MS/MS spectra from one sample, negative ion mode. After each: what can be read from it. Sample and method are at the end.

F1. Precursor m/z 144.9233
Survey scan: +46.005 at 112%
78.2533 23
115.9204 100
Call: Reads as inorganic or metal-containing ion. This scan alone may not settle the call. Observed at 9.5 min. Energy setting: 57.

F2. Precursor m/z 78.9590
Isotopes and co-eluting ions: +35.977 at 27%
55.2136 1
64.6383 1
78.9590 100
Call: Ion formula O3P-; adduct and structure open. Possibly formed in the source. Observed at 9.2 min. Energy setting: 57.

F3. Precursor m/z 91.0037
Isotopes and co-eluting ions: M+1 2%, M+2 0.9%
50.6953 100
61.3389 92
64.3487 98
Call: Ion formula probably C2H3O4-. This scan alone may not settle the call. Some main peaks are unassigned, so the spectrum may be mixed. Observed at 9.4 min. Energy setting: 57.

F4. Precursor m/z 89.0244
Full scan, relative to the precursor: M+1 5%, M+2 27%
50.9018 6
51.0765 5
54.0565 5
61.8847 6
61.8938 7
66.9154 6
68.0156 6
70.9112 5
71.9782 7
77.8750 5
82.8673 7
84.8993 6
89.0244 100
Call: Ion formula probably C3H5O3-. Observed at 9.5 min. Energy setting: 57.

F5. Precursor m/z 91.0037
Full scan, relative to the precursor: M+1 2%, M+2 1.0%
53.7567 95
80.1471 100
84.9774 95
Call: Ion formula probably C2H3O4-. This scan alone may not settle the call. Some main peaks are unassigned, so the spectrum may be mixed. Observed at 9.3 min. Energy setting: 57.

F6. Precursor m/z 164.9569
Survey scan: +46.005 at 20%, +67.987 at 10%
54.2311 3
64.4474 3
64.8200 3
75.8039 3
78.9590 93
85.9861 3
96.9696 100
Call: Reads as inorganic or metal-containing ion. This scan alone may not settle the call. Observed at 9.5 min. Energy setting: 57.

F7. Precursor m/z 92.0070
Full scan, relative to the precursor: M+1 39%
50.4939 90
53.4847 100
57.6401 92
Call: Ion formula probably C2H3O4-. The selected precursor is its M+1 isotope peak. Observed at 9.3 min. Energy setting: 57.

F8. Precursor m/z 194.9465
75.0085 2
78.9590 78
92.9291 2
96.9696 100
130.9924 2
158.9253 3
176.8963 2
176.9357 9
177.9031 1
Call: Reads as inorganic or metal-containing ion. Observed at 9.4 min. Energy setting: 57.

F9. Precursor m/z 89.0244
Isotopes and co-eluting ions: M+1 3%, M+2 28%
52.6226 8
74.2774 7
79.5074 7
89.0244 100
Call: Ion formula C3H5O3-; adduct and structure open. This scan alone may not settle the call. Observed at 9.3 min. Energy setting: 57.

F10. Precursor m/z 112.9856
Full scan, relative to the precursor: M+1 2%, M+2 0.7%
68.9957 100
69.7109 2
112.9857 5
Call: Likely formula C2HF3O2 ([M-H]-, ion C2F3O2-). This scan alone may not settle the call. Observed at 9.4 min. Energy setting: 57.
Ranked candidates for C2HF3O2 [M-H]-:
- Trifluoroacetic acid, O=C(O)C(F)(F)F, p=0.45
- 2,2-difluoro-2-hydroxyacetyl fluoride, O=C(F)C(O)(F)F, p=0.15
- fluoro 2,2-difluoroacetate, O=C(OF)C(F)F, p=0.03
- not listed, p=0.37
Peak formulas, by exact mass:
- 112.9857 precursor
- 68.9957 CF3- (loss of CO2)

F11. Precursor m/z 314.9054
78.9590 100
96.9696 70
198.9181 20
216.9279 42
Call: Reads as inorganic or metal-containing ion. Observed at 9.4 min. Energy setting: 57.

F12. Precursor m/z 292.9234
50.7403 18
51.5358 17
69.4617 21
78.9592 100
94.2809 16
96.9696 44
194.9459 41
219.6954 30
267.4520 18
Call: Reads as inorganic or metal-containing ion. Observed at 9.5 min. Energy setting: 57.

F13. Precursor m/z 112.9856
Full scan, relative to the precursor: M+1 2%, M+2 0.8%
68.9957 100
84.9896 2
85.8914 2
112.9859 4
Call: [M-H]- of C2HF3O2; best candidate, uncertain: Trifluoroacetic acid, O=C(O)C(F)(F)F. Likely class: Carboxylic acids and derivatives. Observed at 9.3 min. Energy setting: 57.
Ranked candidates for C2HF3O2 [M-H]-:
- Trifluoroacetic acid, O=C(O)C(F)(F)F, p=0.51
- 2,2-difluoro-2-hydroxyacetyl fluoride, O=C(F)C(O)(F)F, p=0.16
- fluoro 2,2-difluoroacetate, O=C(OF)C(F)F, p=0.04
- not listed, p=0.29
Peak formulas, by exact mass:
- 112.9859 precursor
- 68.9957 CF3- (loss of CO2)

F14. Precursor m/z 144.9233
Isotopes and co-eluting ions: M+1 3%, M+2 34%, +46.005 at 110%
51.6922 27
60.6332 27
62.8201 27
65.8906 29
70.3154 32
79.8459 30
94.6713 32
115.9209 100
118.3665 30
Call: Reads as inorganic or metal-containing ion. This scan alone may not settle the call. Observed at 9.4 min. Energy setting: 57.

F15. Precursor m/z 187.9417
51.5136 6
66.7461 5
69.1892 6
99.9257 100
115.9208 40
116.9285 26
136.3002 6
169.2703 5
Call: Reads as inorganic or metal-containing ion. Observed at 9.5 min. Energy setting: 57.

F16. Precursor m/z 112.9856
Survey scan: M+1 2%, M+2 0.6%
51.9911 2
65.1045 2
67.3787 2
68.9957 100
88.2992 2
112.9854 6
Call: [M-H]- of C2HF3O2, probably Trifluoroacetic acid, O=C(O)C(F)(F)F. Likely class: Carboxylic acids and derivatives. This scan alone may not settle the call. Observed at 9.5 min. Energy setting: 57.
Ranked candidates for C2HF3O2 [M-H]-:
- Trifluoroacetic acid, O=C(O)C(F)(F)F, p=0.77
- not listed, p=0.23
Peak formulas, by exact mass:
- 112.9854 precursor
- 68.9957 CF3- (loss of CO2)

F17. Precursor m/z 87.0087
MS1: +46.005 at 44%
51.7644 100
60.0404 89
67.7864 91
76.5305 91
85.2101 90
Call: Ion formula probably C3H3O3-. This scan alone may not settle the call. Some main peaks are unassigned, so the spectrum may be mixed. Observed at 9.3 min. Energy setting: 57.

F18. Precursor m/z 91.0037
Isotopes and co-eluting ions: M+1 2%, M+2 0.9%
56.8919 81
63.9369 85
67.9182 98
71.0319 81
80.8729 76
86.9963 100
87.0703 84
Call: Ion formula probably C2H3O4-. This scan alone may not settle the call. Some main peaks are unassigned, so the spectrum may be mixed. Observed at 9.2 min. Energy setting: 57.

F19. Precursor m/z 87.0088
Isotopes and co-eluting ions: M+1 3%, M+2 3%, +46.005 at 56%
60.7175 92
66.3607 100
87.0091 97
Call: Ion formula probably C3H3O3-. This scan alone may not settle the call. Some main peaks are unassigned, so the spectrum may be mixed. Observed at 9.2 min. Energy setting: 57.

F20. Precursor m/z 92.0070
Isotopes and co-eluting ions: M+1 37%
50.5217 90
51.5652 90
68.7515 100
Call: Ion formula probably C2H3O4-. The selected precursor is its M+1 isotope peak. Observed at 9.4 min. Energy setting: 57.

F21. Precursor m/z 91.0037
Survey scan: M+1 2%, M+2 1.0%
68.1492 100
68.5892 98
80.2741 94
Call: Ion formula probably C2H3O4-. This scan alone may not settle the call. Some main peaks are unassigned, so the spectrum may be mixed. Observed at 9.5 min. Energy setting: 57.

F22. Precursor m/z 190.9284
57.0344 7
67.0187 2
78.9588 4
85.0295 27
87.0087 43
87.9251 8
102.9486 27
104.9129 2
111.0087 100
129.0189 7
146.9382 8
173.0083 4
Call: Reads as inorganic or metal-containing ion. The spectrum may be mixed. Observed at 9.5 min. Energy setting: 57.

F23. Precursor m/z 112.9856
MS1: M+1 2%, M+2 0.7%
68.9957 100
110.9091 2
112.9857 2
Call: [M-H]- of C2HF3O2; best candidate, uncertain: Trifluoroacetic acid, O=C(O)C(F)(F)F. This scan alone may not settle the call. Observed at 9.2 min. Energy setting: 57.
Ranked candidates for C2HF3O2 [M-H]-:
- Trifluoroacetic acid, O=C(O)C(F)(F)F, p=0.54
- 2,2-difluoro-2-hydroxyacetyl fluoride, O=C(F)C(O)(F)F, p=0.08
- 3,3,4-trifluorodioxetane, FC1OOC1(F)F, p=0.03
- not listed, p=0.35
Peak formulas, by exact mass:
- 112.9857 precursor
- 68.9957 CF3- (loss of CO2)

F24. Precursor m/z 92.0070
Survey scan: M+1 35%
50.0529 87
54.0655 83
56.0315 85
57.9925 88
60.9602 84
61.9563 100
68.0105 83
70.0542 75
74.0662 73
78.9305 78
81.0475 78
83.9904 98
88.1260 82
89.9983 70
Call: Ion formula probably C2H3O4-. The selected precursor is its M+1 isotope peak. Observed at 9.2 min. Energy setting: 57.

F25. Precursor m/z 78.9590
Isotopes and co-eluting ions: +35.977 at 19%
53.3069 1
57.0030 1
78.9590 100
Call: Ion formula O3P-; adduct and structure open. Possibly formed in the source. Observed at 9.3 min. Energy setting: 57.

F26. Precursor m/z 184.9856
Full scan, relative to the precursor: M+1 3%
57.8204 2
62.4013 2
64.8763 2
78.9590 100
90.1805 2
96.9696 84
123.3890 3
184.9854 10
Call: [M-H]- of C3H7O7P; best candidate, uncertain: 3-phosphoglyceric acid, O=C(O)C(O)COP(=O)(O)O. Observed at 9.4 min. Energy setting: 57.
Ranked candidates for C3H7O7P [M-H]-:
- 3-phosphoglyceric acid, O=C(O)C(O)COP(=O)(O)O, p=0.59
- 2-phosphoglyceric acid, O=C(O)C(CO)OP(=O)(O)O, p=0.22
- phosphono 2,3-dihydroxypropanoate, O=C(OP(=O)(O)O)C(O)CO, p=0.03
- not listed, p=0.16
Peak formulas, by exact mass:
- 184.9854 precursor
- 96.9696 H2O4P- (loss of C3H4O3)
- 78.9590 O3P-

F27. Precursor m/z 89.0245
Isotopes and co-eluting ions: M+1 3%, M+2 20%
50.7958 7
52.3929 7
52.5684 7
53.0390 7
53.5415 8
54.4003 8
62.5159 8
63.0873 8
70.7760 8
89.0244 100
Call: Ion formula probably C3H5O3-. This scan alone may not settle the call. Observed at 9.3 min. Energy setting: 57.

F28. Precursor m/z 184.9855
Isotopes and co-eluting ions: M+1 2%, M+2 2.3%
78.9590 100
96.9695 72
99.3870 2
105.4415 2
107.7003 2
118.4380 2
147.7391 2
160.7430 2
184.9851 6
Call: [M-H]- of C3H7O7P; best candidate, uncertain: 3-phosphoglyceric acid, O=C(O)C(O)COP(=O)(O)O. Observed at 9.5 min. Energy setting: 57.
Ranked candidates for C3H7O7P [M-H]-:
- 3-phosphoglyceric acid, O=C(O)C(O)COP(=O)(O)O, p=0.59
- 2-phosphoglyceric acid, O=C(O)C(CO)OP(=O)(O)O, p=0.22
- phosphono 2,3-dihydroxypropanoate, O=C(OP(=O)(O)O)C(O)CO, p=0.03
- not listed, p=0.16
Peak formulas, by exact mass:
- 184.9851 precursor
- 96.9695 H2O4P- (loss of C3H4O3)
- 78.9590 O3P-

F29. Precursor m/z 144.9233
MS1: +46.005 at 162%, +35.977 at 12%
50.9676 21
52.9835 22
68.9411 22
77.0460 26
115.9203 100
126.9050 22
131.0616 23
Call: Reads as inorganic or metal-containing ion. Observed at 9.4 min. Energy setting: 57.

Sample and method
Mass spectrometer: Thermo Q Exactive HF hybrid Orbitrap
Study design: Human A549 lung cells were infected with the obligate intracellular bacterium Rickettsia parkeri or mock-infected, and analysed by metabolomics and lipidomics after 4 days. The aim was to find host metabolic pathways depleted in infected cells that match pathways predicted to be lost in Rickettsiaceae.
Run type: blank
Dataset: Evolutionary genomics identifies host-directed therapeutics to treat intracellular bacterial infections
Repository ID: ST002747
